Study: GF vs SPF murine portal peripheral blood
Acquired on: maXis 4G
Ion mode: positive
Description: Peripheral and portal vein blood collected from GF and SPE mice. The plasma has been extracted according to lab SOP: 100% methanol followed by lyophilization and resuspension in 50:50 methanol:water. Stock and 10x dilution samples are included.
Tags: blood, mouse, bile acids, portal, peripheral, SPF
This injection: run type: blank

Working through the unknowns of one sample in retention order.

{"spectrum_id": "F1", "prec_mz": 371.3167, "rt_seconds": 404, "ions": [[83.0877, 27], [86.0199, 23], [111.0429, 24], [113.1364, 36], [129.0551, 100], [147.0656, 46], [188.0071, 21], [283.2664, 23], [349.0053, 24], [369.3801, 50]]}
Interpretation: Tentative composition C22H43O4+. Much of the strong signal is not assigned to this ion.

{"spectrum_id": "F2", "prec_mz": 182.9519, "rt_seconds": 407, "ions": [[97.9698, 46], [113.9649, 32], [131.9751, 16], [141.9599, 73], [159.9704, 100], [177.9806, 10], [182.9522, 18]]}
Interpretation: Likely inorganic or metal-containing ion. Confidence 0.80.

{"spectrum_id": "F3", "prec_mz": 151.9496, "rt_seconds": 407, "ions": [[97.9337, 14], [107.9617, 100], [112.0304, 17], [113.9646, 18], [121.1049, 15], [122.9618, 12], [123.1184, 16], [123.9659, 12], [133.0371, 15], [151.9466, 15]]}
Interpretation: Likely inorganic or metal-containing ion. Confidence 0.65.

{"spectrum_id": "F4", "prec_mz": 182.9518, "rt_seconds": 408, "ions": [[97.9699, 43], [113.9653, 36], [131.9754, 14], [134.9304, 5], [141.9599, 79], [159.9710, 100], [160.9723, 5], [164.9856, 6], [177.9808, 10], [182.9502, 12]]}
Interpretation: Likely inorganic or metal-containing ion. Confidence 0.80.

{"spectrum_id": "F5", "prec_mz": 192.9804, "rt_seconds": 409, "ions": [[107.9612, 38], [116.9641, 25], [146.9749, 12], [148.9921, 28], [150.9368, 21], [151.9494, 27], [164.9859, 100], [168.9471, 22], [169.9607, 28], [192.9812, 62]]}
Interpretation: Likely inorganic or metal-containing ion. Confidence 0.80.

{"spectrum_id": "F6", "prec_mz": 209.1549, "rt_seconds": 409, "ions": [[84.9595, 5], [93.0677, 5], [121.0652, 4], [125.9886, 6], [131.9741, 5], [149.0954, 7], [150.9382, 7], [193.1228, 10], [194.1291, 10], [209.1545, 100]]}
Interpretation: Unknown.

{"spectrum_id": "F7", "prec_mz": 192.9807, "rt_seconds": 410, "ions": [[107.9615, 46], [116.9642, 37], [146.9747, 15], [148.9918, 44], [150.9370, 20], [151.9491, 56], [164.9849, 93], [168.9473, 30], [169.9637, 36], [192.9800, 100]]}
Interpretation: Likely inorganic or metal-containing ion. Confidence 0.80.

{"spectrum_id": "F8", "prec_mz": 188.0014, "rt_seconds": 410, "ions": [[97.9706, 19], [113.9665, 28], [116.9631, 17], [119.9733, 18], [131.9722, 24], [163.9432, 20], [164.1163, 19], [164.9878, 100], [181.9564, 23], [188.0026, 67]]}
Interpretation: Likely inorganic or metal-containing ion. Confidence 0.65.

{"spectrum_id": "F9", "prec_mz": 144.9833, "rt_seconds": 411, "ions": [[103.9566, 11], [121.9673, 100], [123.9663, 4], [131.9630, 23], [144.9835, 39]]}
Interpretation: Probably not a sample metabolite as such: chromium adduct ion, CrC2H7NO3+. A better scan would help confirm this. Confidence 0.81.

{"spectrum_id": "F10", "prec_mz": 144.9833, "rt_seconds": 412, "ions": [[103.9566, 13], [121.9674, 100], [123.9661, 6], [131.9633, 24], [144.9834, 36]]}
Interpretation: Probably not a sample metabolite as such: chromium adduct ion, CrC2H7NO3+. A better scan would help confirm this. Confidence 0.74.

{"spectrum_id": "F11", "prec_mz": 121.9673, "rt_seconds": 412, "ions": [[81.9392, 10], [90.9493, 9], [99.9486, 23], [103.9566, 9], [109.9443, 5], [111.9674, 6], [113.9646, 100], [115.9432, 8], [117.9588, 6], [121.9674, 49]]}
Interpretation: Likely inorganic or metal-containing ion. Confidence 0.80.

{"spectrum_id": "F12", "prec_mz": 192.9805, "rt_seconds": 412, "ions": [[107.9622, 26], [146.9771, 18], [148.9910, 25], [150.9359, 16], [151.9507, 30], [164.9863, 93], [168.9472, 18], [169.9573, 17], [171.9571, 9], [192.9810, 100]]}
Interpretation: Likely inorganic or metal-containing ion. Confidence 0.80.

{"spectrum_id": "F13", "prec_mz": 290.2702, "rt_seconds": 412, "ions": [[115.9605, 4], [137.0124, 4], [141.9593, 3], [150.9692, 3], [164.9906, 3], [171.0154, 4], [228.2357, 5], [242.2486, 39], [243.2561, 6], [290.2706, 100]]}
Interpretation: Candidate ion formulas, none certain: C16H36NO3+ (33% of fragment height). If right, neutral C16H35NO3, [M+H]+.

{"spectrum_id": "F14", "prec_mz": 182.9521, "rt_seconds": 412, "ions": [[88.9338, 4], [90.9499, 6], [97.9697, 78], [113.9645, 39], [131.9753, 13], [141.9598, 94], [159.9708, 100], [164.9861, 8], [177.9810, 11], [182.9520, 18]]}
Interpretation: Likely inorganic or metal-containing ion. Confidence 0.80.

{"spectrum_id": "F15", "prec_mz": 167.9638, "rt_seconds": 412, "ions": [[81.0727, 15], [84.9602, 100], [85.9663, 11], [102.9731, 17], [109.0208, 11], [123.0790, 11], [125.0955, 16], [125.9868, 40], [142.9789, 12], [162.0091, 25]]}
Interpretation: Likely inorganic or metal-containing ion. A better scan would help confirm this. Confidence 0.78.
